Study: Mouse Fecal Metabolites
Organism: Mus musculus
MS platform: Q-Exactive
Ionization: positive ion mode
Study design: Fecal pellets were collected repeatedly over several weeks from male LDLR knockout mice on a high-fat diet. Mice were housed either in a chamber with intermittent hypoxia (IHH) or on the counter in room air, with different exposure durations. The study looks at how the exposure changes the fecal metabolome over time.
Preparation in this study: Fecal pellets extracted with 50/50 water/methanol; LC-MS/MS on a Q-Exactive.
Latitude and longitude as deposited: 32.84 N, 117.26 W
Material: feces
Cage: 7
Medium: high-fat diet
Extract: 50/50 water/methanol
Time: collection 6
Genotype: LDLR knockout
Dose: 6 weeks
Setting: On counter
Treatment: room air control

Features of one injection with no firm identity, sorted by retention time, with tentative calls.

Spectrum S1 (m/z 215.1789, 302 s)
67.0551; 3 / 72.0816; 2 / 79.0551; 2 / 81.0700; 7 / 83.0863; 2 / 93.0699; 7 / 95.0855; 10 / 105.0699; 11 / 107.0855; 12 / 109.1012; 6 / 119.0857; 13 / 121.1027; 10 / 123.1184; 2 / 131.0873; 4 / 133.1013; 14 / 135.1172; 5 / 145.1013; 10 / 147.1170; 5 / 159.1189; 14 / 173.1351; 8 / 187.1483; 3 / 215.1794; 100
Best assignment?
Composition C16H23+; not identified further. (p = 1.00).
Assigned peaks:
- 67.0551 C5H7+
- 79.0551 C6H7+
- 81.0700 C6H9+
- 83.0863 C6H11+
- 93.0699 C7H9+
- 95.0855 C7H11+
- 105.0699 C8H9+
- 107.0855 C8H11+
- 109.1012 C8H13+
- 119.0857 C9H11+
- 133.1013 C10H13+
- 135.1172 C10H15+
- 145.1013 C11H13+
- 147.1170 C11H15+
- 187.1483 C14H19+
- 215.1794 C16H23+ (precursor)

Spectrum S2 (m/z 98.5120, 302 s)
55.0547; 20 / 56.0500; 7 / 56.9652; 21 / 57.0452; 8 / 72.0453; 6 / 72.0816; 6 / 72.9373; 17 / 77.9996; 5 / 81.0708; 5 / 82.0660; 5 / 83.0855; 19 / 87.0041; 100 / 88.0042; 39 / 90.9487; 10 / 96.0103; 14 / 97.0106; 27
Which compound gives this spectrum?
Unassigned.

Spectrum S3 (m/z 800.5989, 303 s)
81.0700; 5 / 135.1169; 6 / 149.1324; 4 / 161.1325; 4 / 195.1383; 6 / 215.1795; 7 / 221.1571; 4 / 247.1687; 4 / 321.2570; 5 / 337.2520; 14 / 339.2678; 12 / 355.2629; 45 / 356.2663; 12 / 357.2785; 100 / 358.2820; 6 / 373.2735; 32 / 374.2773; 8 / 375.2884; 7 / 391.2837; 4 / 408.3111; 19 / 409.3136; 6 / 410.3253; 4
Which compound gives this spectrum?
Tentative composition C48H82NO8+. (p = 0.67).
Assigned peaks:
- 81.0700 C6H9+
- 135.1169 C10H15+
- 149.1324 C11H17+
- 161.1325 C12H17+
- 195.1383 C12H19O2+
- 215.1795 C16H23+
- 247.1687 C16H23O2+
- 321.2570 C24H33+
- 337.2520 C24H33O+
- 339.2678 C24H35O+
- 355.2629 C24H35O2+
- 357.2785 C24H37O2+
- 373.2735 C24H37O3+
- 375.2884 C24H39O3+
- 391.2837 C24H39O4+
- 408.3111 C24H42NO4+
- 410.3253 C24H44NO4+
Chance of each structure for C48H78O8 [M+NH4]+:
- CC(CCC(=O)O)C1CCC2C3C(O)CC4CC(OC(=O)CCC(C)C5CCC6C7C(O)CC8CC(O)CCC8(C)C7CC(O)C56C)CCC4(C)C3CCC12C (26%)
- CC(CCC(=O)OC1CCC2(C)C(C1)CC(O)C1C2CC(O)C2(C)C(C(C)CCC(=O)O)CCC12)C1CCC2C3CCC4CC(O)CCC4(C)C3CC(O)C12C (12%)
- CC(CCC(=O)OC1CCC2(C)C(C1)CC(O)C1C2CC(O)C2(C)C(C(C)CCC(=O)O)CCC12)C1CCC2C3C(O)CC4CC(O)CCC4(C)C3CCC12C (8%)
- CC(CCC(=O)O)C1CCC2C3CC(OOC4CC5C6CCC(C(C)CCC(=O)O)C6(C)CCC5C5(C)CCC(O)CC45)C4CC(O)CCC4(C)C3CCC12C (5%)
- not listed (49%)

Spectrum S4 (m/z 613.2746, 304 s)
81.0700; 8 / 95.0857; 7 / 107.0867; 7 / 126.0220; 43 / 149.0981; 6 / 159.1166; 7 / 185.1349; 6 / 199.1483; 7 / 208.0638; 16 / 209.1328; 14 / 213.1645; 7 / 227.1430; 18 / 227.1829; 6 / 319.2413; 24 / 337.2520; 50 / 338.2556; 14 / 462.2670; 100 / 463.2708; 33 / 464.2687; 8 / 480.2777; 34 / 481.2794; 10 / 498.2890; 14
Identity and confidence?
Small ions: 159.1166 C12H15+, 95.0857 C7H11+, 81.0700 C6H9+.

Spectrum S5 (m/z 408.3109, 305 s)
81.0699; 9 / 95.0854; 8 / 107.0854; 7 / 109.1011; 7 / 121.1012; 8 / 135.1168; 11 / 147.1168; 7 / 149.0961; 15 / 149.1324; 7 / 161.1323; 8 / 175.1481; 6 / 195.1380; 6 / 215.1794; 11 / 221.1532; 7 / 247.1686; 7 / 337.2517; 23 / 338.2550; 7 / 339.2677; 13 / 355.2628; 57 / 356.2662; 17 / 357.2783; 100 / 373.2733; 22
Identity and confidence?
Composition C24H42NO4+; not identified further. Class: Steroids and steroid derivatives. (p = 1.00).
Assigned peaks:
- 81.0699 C6H9+
- 95.0854 C7H11+
- 107.0854 C8H11+
- 109.1011 C8H13+
- 121.1012 C9H13+
- 135.1168 C10H15+
- 147.1168 C11H15+
- 149.0961 C10H13O+
- 149.1324 C11H17+
- 161.1323 C12H17+
- 175.1481 C13H19+
- 195.1380 C12H19O2+
- 215.1794 C16H23+
- 221.1532 C14H21O2+
- 247.1686 C16H23O2+
- 337.2517 C24H33O+
- 355.2628 C24H35O2+
- 373.2733 C24H37O3+

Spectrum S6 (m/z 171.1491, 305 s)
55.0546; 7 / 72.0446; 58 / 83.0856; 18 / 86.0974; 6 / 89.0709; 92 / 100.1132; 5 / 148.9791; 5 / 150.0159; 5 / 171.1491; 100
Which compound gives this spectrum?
Ion C9H19N2O+, likely [M+H]+ of C9H18N2O; structure open. (p = 0.88).
Assigned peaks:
- 55.0546 C4H7+
- 72.0446 C3H6NO+
- 83.0856 C6H11+
- 86.0974 C5H12N+
- 89.0709 C3H9N2O+
- 100.1132 C6H14N+
- 171.1491 C9H19N2O+ (precursor)
Chance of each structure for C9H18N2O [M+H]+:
- 3-Cyclohexyl-1,1-dimethylurea, CN(C)C(=O)NC1CCCCC1 (16%)
- not listed (84%)

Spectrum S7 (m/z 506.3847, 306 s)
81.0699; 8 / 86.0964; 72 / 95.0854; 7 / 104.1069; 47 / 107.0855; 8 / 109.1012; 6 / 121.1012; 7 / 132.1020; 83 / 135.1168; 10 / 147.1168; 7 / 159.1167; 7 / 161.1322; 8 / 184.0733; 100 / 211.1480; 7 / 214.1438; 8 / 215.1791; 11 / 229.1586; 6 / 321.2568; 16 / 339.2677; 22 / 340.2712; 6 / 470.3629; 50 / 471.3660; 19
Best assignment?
Mass differences fit 2 H2O to 470.3629. Small ions: 161.1322 C12H17+, 159.1167 C12H15+, 147.1168 C11H15+, 135.1168 C10H15+, 121.1012 C9H13+, 109.1012 C8H13+, 107.0855 C8H11+, 104.1069 C5H14NO+, 95.0854 C7H11+, 86.0964 C5H12N+, 81.0699 C6H9+. Often a marker: 104.1069 (choline); isomers are possible.

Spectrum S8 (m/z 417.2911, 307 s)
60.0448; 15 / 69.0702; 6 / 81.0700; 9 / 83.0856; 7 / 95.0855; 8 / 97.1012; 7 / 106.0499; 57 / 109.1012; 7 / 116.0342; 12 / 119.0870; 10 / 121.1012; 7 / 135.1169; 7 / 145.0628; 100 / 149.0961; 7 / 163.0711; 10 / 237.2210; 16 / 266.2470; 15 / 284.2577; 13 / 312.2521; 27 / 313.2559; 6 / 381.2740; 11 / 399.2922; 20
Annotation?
Small ions: 135.1169 C10H15+, 121.1012 C9H13+, 116.0342 C4H6NO3+, 109.1012 C8H13+, 106.0499 C3H8NO3+, 97.1012 C7H13+, 95.0855 C7H11+, 83.0856 C6H11+, 81.0700 C6H9+, 69.0702 C5H9+, 60.0448 C2H6NO+.

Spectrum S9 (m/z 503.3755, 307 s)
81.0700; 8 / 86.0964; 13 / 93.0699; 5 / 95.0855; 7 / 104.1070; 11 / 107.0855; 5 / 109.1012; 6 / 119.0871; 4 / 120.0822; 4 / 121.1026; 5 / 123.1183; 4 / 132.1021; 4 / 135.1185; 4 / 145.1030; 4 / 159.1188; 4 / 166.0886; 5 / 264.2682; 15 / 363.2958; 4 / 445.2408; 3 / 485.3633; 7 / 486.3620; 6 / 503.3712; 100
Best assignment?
Mass differences fit H2O to 485.3633. Small ions: 109.1012 C8H13+, 107.0855 C8H11+, 104.1070 C5H14NO+, 95.0855 C7H11+, 93.0699 C7H9+, 86.0964 C5H12N+, 81.0700 C6H9+. Often a marker: 104.1070 (choline), 86.0964 (leucine or isoleucine immonium); isomers are possible.

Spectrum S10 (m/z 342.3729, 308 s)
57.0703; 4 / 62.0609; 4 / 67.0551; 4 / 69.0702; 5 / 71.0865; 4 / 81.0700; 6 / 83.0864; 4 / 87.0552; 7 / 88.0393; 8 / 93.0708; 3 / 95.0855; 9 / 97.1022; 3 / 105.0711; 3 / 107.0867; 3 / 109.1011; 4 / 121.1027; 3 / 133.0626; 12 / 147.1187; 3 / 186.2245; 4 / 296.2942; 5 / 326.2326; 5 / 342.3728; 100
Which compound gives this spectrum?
Tentative composition C22H48NO+. The call may need more than this one scan.

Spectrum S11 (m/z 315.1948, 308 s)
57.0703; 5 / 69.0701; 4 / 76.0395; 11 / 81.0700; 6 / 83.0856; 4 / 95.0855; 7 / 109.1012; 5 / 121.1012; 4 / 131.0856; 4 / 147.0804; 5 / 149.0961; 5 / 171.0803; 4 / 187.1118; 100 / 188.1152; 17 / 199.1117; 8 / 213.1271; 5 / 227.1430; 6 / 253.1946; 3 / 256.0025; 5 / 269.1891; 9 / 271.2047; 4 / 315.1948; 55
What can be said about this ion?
Tentatively CC(C)c1ccc2c(c1)C(=O)CC1C(C)(C(=O)O)CCCC21C (C20H26O3, [M+H]+). (p = 0.64).
Assigned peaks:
- 57.0703 C4H9+
- 81.0700 C6H9+
- 95.0855 C7H11+
- 109.1012 C8H13+
- 147.0804 C10H11O+
- 149.0961 C10H13O+
- 187.1118 C13H15O+
- 199.1117 C14H15O+
- 213.1271 C15H17O+
- 227.1430 C16H19O+
- 269.1891 C19H25O+
- 315.1948 C20H27O3+ (precursor)
Chance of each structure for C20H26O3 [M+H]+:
- CC(C)c1ccc2c(c1)C(=O)CC1C(C)(C(=O)O)CCCC21C (64%)
- CC(C)c1ccc2c(c1)C(=O)CC1C(C)(C)CCCC21C(=O)O (6%)
- CC(C)c1ccc2c(c1)C(=O)CC1C(C)(OC=O)CCCC21C (5%)
- CC(C)c1ccc2c(c1)CC(=O)C1C(C)(C(=O)O)CCCC21C (4%)
- CC(C)c1ccc2c(c1)C(=O)CC1(C)C(C(=O)O)CCCC21C (4%)
- not listed (17%)

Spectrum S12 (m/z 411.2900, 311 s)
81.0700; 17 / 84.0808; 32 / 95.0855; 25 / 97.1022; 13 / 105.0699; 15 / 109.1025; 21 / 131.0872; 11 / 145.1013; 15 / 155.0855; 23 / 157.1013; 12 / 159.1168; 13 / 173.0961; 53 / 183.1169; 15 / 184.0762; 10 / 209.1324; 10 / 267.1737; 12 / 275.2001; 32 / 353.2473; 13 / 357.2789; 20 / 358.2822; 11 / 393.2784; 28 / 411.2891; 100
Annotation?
Mass differences fit H2O to 393.2784. Small ions: 159.1168 C12H15+, 157.1013 C12H13+, 155.0855 C12H11+, 145.1013 C11H13+, 105.0699 C8H9+, 97.1022 C7H13+, 95.0855 C7H11+, 84.0808 C5H10N+, 81.0700 C6H9+. Often a marker: 84.0808 (lysine or pipecolate immonium); isomers are possible.

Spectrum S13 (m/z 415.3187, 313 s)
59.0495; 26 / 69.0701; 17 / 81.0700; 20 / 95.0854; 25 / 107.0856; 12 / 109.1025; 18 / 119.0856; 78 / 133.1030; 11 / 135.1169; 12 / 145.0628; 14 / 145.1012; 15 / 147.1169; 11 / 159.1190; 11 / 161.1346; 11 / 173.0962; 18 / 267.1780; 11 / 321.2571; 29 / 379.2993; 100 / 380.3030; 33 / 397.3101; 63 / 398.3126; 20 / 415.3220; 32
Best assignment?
Tentative composition C27H43O3+. (p = 0.89).
Assigned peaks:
- 59.0495 C3H7O+
- 69.0701 C5H9+
- 81.0700 C6H9+
- 95.0854 C7H11+
- 107.0856 C8H11+
- 119.0856 C9H11+
- 135.1169 C10H15+
- 145.1012 C11H13+
- 147.1169 C11H15+
- 173.0962 C12H13O+
- 321.2571 C24H33+
- 379.2993 C27H39O+
- 397.3101 C27H41O2+
- 415.3220 C27H43O3+ (precursor)
Chance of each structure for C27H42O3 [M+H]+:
- CC(C=CCC(C)(C)O)C1CCC2C3=CC=C4CC(O)CC(O)C4(C)C3CCC21C (7%)
- CC(C=CCC(C)(C)O)C1CCC2C3C(=O)C=C4CC(O)CCC4(C)C3CCC12C (4%)
- CC1=C(C=CC2=CCCC3(C)C2CCC3C(C)CCCC(C)(C)O)CC(O)CC1=O (4%)
- not listed (85%)

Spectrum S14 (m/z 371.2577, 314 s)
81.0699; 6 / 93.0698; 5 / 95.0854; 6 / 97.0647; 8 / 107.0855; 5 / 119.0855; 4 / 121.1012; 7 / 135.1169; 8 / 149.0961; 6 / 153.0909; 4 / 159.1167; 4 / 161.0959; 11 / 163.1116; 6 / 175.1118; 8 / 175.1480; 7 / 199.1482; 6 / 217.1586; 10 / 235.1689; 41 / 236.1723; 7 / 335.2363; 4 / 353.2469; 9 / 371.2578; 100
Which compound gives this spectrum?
Likely 3-oxochola-4,6-dien-24-oate, CC(CCC(=O)O)C1CCC2C3C=CC4=CC(=O)CCC4(C)C3CCC12C (C24H34O3, [M+H]+). (p = 0.86).
Assigned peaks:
- 81.0699 C6H9+
- 93.0698 C7H9+
- 95.0854 C7H11+
- 97.0647 C6H9O+
- 107.0855 C8H11+
- 119.0855 C9H11+
- 121.1012 C9H13+
- 135.1169 C10H15+
- 149.0961 C10H13O+
- 153.0909 C9H13O2+
- 159.1167 C12H15+
- 161.0959 C11H13O+
- 163.1116 C11H15O+
- 175.1118 C12H15O+
- 175.1480 C13H19+
- 199.1482 C15H19+
- 217.1586 C15H21O+
- 235.1689 C15H23O2+
- 335.2363 C24H31O+
- 353.2469 C24H33O2+
- 371.2578 C24H35O3+ (precursor)
Chance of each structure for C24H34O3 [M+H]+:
- 3-oxochola-4,6-dien-24-oate, CC(CCC(=O)O)C1CCC2C3C=CC4=CC(=O)CCC4(C)C3CCC12C (86%)
- C=CCC1CC2=CC(=O)CCC2(C)C2CCC3(C)C(CC(=O)O)CCC3C12 (3%)
- not listed (11%)

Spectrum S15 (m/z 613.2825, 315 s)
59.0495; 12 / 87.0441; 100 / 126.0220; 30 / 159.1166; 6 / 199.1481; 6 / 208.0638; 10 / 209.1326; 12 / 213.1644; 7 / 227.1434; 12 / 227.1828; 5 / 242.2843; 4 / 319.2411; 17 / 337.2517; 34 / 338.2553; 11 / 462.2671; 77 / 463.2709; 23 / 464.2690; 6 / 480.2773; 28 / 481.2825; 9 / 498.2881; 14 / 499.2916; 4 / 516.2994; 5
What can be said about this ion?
Tentative composition C26H49N2O10S2+. (p = 0.69).
Assigned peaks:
- 59.0495 C3H7O+
- 87.0441 C4H7O2+
- 126.0220 C2H8NO3S+
- 159.1166 C12H15+
- 199.1481 C15H19+
- 208.0638 C7H14NO4S+
- 213.1644 C16H21+
- 227.1434 C16H19O+
- 227.1828 C14H27S+
- 242.2843 C16H36N+
- 462.2671 C22H40NO9+
- 480.2773 C22H42NO10+
- 516.2994 C26H46NO7S+
Chance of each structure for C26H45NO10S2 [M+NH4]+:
- 3-Sulfocholyltaurine, CC(CCC(=O)NCCS(=O)(=O)O)C1CCC2C3C(O)CC4CC(OS(=O)(=O)O)CCC4(C)C3CC(O)C12C (17%)
- CC(CCC(=O)NCCS(=O)(=O)O)C1CCC2C3C(OS(=O)(=O)O)C(O)C4CC(O)CCC4(C)C3CCC12C (5%)
- CC(CCC(=O)NCCS(=O)(=O)O)C1CCC2C3C(OS(=O)(=O)O)CC4CC(O)CCC4(C)C3CC(O)C12C (5%)
- not listed (73%)
